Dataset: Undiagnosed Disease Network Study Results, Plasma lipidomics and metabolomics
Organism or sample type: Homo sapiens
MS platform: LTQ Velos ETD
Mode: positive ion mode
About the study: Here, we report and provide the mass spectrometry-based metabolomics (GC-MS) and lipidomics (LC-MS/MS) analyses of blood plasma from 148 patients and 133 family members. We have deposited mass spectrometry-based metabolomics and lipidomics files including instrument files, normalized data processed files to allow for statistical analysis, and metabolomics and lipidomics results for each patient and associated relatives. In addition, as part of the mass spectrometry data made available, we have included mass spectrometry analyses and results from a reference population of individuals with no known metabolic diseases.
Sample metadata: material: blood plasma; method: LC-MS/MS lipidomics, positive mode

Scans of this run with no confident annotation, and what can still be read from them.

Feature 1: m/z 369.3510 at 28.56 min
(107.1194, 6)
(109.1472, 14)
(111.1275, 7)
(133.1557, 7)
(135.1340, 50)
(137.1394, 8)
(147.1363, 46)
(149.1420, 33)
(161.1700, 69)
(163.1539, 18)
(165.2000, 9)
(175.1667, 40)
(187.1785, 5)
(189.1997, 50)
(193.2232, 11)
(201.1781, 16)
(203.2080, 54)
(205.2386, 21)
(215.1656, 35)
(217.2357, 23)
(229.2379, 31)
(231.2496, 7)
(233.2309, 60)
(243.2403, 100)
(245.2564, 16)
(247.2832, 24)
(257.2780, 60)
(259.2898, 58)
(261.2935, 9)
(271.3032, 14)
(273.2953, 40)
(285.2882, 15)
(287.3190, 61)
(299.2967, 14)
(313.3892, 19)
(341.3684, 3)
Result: Ion formula C27H45+; adduct and structure open. This scan alone may not settle the call. Some main peaks are unassigned, so the spectrum may be mixed.

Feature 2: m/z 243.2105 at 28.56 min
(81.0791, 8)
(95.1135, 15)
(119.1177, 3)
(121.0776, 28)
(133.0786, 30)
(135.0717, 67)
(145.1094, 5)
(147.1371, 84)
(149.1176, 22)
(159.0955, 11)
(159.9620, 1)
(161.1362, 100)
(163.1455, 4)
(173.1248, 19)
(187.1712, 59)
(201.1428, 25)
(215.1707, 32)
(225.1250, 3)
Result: Ion formula C18H27+; adduct and structure open. This scan alone may not settle the call. Some main peaks are unassigned, so the spectrum may be mixed.

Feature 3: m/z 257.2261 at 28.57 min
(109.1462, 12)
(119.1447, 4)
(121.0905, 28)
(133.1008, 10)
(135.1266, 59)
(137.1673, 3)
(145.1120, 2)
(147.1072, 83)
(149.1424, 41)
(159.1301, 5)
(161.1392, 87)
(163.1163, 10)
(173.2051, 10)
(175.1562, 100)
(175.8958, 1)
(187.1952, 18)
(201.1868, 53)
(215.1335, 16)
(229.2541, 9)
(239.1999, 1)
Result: Ion formula C19H29+; adduct and structure open. This scan alone may not settle the call. Some main peaks are unassigned, so the spectrum may be mixed.

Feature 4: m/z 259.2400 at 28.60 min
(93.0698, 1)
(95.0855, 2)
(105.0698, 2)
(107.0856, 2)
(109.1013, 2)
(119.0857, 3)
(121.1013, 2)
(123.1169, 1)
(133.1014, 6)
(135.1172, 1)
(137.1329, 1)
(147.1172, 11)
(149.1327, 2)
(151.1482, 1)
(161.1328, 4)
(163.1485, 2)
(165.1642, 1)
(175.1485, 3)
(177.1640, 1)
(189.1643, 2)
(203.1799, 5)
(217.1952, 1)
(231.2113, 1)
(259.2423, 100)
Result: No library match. Formula: undetermined. Small ions: 165.1642 C12H21+, 151.1482 C11H19+, 123.1169 C9H15+, 109.1013 C8H13+, 105.0698 C8H9+, 95.0855 C7H11+, 93.0698 C7H9+.

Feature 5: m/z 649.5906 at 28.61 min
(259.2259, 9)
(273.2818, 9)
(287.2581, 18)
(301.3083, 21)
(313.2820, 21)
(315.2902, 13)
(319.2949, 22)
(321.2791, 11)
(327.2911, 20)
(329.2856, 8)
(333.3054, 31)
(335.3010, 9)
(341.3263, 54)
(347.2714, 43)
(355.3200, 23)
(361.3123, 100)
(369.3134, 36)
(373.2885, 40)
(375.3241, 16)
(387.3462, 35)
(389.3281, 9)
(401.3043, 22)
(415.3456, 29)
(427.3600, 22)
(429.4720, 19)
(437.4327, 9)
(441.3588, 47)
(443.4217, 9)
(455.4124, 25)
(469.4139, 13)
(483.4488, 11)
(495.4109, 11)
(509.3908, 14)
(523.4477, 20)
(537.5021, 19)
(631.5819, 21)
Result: Tentative composition C45H77O2+. This scan alone may not settle the call. Some main peaks are unassigned, so the spectrum may be mixed.

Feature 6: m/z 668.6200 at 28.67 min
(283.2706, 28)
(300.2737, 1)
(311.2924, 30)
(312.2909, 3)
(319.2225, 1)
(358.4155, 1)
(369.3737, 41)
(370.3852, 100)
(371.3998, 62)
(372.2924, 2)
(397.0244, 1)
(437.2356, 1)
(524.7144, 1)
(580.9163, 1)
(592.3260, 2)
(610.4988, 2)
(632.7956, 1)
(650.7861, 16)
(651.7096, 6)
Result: Tentative composition C41H82NO5+.

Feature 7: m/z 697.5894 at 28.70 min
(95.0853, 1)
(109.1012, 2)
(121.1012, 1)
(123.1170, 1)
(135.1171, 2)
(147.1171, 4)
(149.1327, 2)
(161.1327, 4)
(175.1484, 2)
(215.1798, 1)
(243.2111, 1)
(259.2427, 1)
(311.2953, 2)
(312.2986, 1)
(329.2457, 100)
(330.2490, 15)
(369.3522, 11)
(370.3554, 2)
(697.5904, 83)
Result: Assigned ions: 369.3522 C27H45+, 329.2457 C20H34NaO2+. Likely formula C47H78O2 ([M+Na]+, ion C47H78NaO2+). Likely class: Steroids and steroid derivatives. Confidence 0.94.

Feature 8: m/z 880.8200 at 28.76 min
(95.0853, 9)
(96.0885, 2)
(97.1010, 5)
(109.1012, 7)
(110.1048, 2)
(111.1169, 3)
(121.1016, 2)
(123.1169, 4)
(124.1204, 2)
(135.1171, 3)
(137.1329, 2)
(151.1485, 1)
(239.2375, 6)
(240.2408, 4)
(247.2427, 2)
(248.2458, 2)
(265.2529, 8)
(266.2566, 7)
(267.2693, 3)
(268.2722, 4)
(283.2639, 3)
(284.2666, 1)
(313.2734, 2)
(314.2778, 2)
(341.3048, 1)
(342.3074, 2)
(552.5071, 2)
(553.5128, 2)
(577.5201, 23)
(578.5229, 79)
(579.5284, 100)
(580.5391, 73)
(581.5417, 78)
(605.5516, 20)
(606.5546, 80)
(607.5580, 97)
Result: Tentative composition C55H108NO6+. The selected precursor is its M+2 isotope peak.

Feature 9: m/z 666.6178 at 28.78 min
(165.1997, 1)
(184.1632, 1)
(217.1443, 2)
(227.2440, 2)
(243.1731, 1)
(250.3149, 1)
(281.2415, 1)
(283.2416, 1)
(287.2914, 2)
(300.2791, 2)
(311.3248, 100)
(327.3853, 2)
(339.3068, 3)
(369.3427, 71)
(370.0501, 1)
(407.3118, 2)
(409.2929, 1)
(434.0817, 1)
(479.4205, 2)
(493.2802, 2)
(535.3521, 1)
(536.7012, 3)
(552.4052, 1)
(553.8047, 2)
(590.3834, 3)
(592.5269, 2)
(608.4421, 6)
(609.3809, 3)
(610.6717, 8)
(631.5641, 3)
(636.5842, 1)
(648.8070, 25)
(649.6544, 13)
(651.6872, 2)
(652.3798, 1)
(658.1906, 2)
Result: Ion formula C45H80NO2+; adduct and structure open. This scan alone may not settle the call. Some main peaks are unassigned, so the spectrum may be mixed.

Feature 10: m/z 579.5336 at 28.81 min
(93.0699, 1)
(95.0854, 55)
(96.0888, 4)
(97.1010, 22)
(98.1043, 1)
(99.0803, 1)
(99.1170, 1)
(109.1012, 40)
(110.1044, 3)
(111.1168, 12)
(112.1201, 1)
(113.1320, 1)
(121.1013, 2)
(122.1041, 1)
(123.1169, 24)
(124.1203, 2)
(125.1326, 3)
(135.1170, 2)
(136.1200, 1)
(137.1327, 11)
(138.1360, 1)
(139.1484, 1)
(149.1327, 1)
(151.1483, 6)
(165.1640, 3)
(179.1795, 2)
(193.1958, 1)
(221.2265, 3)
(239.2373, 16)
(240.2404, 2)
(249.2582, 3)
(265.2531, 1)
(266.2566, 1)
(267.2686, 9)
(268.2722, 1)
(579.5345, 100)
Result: Fragments: 239.2373 C16H31O+, 123.1169 C9H15+, 111.1168 C8H15+, 109.1012 C8H13+, 97.1010 C7H13+, 95.0854 C7H11+. Tentative composition C37H71O4+.

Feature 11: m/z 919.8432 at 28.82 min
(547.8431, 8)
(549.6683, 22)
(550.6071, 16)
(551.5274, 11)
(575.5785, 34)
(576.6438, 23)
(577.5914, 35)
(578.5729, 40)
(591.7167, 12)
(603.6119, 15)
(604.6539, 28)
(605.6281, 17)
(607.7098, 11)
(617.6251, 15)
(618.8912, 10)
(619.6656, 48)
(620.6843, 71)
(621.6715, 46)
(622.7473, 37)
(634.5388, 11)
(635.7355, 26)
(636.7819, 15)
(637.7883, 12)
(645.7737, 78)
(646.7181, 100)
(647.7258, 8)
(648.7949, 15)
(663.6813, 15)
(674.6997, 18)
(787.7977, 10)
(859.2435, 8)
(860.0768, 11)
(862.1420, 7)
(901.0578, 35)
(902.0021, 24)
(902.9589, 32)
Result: Tentative composition C57H111N2O6+. Another ion of the same compound would help confirm this.

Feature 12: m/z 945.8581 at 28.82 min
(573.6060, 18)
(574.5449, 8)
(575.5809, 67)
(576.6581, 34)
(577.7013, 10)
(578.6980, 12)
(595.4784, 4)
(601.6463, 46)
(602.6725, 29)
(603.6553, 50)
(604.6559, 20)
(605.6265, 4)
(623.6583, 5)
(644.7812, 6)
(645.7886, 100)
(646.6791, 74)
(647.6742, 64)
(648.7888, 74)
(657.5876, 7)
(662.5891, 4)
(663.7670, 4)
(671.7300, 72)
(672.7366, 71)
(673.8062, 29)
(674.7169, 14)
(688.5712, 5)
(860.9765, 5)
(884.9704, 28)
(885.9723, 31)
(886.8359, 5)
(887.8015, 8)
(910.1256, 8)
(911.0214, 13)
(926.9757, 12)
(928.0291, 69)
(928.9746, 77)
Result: Tentative composition C59H113N2O6+. Another ion of the same compound would help confirm this.

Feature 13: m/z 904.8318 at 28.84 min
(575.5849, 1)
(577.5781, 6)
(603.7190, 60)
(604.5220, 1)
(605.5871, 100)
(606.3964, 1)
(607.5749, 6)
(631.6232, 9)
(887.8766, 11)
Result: Likely formula C57H106O6 ([M+NH4]+, ion C57H110NO6+). Confidence 0.72.

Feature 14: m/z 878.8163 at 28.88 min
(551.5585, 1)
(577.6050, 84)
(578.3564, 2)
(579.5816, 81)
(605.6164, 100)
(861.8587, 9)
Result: Tentative composition C55H108NO6+. This scan alone may not settle the call.

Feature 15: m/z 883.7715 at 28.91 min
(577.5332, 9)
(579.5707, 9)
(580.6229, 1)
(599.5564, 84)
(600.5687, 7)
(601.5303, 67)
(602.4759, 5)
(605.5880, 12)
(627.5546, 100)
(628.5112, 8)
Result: Ion formula C55H104NaO6+; adduct and structure open. This scan alone may not settle the call.
